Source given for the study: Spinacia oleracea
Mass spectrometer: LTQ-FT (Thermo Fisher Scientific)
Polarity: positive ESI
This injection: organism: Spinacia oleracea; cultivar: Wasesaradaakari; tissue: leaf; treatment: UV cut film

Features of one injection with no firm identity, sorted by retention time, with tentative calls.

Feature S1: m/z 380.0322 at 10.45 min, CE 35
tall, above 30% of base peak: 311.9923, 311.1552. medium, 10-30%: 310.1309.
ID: Reads as inorganic or metal-containing ion. A better scan would help confirm this.

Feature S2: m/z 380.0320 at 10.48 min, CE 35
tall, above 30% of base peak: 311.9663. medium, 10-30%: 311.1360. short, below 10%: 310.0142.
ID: Reads as inorganic or metal-containing ion. A better scan would help confirm this.

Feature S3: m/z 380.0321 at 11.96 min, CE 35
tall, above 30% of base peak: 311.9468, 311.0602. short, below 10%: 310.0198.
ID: Reads as inorganic or metal-containing ion. A better scan would help confirm this.
